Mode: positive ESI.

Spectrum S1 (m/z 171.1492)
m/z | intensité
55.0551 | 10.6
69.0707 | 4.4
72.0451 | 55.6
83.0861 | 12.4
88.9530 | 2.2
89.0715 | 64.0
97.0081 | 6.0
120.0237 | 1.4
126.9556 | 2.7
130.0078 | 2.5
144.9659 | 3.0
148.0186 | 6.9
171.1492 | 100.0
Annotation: Small ions: 89.0715 C3H9N2O+, 83.0861 C6H11+. RT 209 s.

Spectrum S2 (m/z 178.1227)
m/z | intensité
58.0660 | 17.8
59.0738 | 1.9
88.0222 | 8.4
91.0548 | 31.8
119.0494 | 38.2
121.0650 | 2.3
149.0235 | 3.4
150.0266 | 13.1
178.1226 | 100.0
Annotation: Small ions: 121.0650 C8H9O+, 91.0548 C7H7+. RT 210 s.

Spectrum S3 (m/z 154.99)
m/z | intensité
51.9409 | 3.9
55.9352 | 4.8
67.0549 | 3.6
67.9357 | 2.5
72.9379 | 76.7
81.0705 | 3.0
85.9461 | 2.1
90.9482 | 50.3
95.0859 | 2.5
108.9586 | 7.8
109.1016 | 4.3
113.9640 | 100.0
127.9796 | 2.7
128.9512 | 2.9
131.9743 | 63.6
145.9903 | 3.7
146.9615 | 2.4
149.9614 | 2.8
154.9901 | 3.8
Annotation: Reads as inorganic or metal-containing ion. Estimated probability 0.80. RT 210 s.

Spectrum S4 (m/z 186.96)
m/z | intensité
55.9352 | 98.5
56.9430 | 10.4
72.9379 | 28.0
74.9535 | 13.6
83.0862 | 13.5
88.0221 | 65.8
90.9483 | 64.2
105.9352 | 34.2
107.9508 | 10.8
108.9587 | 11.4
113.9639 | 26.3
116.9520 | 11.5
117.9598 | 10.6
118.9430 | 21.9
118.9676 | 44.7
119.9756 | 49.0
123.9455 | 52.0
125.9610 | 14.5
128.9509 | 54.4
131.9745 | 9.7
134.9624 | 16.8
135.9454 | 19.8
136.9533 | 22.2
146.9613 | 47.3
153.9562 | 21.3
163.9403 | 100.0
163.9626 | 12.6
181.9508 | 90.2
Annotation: Reads as inorganic or metal-containing ion. Estimated probability 0.80. RT 211 s.

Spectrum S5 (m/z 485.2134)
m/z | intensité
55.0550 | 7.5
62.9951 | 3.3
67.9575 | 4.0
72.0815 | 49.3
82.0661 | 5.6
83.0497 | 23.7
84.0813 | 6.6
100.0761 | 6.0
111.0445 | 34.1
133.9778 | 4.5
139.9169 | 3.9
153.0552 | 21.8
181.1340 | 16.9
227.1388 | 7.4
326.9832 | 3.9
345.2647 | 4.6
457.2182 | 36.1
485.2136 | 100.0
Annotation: Small ions: 153.0552 C8H9O3+, 111.0445 C6H7O2+, 100.0761 C5H10NO+, 84.0813 C5H10N+, 83.0497 C5H7O+. RT 211 s.

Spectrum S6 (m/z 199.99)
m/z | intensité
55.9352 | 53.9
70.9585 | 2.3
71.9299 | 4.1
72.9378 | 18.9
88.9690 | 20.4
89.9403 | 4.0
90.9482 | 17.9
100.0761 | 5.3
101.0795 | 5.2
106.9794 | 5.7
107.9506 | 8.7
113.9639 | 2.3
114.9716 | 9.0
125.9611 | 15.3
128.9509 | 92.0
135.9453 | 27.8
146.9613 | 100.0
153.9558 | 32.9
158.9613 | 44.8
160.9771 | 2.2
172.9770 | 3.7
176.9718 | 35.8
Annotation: Reads as inorganic or metal-containing ion. Estimated probability 0.80. RT 211 s.

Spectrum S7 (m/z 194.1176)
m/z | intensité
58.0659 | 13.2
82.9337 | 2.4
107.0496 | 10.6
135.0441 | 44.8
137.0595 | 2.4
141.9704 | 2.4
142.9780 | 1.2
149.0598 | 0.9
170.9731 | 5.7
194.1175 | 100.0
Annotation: Small ions: 107.0496 C7H7O+. RT 211 s.

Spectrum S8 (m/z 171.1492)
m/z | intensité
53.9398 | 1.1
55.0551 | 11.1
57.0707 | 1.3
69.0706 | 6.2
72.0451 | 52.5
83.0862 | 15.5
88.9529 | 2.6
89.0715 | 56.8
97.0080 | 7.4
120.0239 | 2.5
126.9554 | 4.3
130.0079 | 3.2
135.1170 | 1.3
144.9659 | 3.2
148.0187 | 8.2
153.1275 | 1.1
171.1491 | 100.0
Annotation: Small ions: 89.0715 C3H9N2O+, 83.0862 C6H11+. RT 212 s.

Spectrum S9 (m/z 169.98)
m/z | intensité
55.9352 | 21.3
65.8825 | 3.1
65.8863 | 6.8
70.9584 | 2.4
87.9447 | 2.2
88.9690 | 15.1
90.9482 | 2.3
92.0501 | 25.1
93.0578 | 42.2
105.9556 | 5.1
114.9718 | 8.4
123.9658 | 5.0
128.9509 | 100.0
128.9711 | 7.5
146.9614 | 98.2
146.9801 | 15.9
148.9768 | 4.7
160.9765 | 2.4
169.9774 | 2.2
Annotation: Reads as inorganic or metal-containing ion. Estimated probability 0.80. RT 212 s.

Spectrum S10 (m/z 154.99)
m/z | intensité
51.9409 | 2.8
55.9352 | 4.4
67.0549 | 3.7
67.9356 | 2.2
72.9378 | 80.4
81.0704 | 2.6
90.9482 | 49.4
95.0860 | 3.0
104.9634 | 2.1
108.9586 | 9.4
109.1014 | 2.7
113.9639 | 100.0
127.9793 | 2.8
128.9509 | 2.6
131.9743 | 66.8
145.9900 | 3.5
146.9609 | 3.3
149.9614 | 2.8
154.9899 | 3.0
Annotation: Reads as inorganic or metal-containing ion. Estimated probability 0.80. RT 212 s.

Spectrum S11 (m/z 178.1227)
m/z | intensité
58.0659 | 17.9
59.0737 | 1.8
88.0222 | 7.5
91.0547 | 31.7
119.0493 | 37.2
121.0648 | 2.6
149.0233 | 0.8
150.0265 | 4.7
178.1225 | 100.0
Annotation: Small ions: 121.0648 C8H9O+, 91.0547 C7H7+. RT 212 s.

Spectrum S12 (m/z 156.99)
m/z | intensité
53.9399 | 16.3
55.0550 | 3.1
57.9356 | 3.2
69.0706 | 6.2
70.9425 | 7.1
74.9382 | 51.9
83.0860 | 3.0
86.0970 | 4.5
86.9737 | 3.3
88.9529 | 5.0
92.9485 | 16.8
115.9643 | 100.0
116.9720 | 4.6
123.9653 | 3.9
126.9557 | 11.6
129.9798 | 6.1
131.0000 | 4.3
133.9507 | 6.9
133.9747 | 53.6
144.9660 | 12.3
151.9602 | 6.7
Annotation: Reads as inorganic or metal-containing ion. Estimated probability 0.80. RT 212 s.

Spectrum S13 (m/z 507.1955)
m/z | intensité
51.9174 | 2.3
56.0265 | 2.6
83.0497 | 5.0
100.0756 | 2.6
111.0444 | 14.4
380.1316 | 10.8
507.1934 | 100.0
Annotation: Small ions: 111.0444 C6H7O2+, 100.0756 C5H10NO+, 83.0497 C5H7O+. RT 212 s.

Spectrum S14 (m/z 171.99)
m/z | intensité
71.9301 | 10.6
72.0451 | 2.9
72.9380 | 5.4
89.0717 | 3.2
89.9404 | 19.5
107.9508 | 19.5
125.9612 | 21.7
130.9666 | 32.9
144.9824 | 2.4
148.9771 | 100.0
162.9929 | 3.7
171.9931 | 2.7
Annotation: Reads as inorganic or metal-containing ion. Estimated probability 0.80. RT 213 s.

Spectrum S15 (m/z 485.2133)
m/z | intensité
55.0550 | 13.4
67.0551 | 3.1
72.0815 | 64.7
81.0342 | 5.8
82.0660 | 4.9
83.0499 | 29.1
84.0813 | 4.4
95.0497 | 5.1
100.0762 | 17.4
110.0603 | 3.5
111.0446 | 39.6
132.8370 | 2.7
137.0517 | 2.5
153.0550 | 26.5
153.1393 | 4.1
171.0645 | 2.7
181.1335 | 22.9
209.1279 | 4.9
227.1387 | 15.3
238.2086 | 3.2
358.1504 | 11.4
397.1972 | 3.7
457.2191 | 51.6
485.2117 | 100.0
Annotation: Small ions: 153.1393 C9H17N2+, 153.0550 C8H9O3+, 111.0446 C6H7O2+, 110.0603 C6H8NO+, 100.0762 C5H10NO+, 95.0497 C6H7O+, 84.0813 C5H10N+. RT 213 s.

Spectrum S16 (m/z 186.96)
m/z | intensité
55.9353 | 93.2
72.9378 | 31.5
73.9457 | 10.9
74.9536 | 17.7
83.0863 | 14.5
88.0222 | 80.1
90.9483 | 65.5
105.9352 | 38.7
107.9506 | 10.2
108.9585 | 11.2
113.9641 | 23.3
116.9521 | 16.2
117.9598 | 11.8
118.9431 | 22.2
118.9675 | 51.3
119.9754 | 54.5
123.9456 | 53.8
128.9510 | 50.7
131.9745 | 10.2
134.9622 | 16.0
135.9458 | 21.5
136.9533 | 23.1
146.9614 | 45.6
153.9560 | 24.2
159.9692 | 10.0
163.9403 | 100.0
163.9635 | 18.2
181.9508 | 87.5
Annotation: Reads as inorganic or metal-containing ion. Estimated probability 0.80. RT 213 s.

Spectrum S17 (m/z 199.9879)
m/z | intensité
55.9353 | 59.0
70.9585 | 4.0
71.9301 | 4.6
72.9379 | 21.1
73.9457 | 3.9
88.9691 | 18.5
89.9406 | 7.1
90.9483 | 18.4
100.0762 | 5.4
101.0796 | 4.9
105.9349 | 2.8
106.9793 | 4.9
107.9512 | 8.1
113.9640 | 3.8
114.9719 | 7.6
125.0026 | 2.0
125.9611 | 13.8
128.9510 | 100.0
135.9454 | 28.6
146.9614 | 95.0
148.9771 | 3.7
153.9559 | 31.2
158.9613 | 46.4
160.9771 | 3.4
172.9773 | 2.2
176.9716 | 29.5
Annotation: Reads as inorganic or metal-containing ion. Estimated probability 0.80. RT 213 s.

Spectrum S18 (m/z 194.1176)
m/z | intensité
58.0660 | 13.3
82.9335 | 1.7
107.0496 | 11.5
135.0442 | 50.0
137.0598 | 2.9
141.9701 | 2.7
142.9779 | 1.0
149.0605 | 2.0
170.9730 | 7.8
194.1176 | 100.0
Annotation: Small ions: 107.0496 C7H7O+. RT 213 s.

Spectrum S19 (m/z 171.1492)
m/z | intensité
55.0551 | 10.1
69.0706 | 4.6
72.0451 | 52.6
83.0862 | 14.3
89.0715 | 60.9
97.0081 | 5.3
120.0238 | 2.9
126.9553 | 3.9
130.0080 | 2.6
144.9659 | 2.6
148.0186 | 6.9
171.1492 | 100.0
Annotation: Small ions: 89.0715 C3H9N2O+, 83.0862 C6H11+. RT 214 s.

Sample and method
Sample origin: Curvularia lunata
Acquired on: Q Exactive Plus
Preparation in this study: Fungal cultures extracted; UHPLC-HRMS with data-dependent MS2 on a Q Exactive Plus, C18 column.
Method: UHPLC-HRMS ddMS2 C18 Q Exactive Plus
Data set: environmental fungi dataset 01
MassIVE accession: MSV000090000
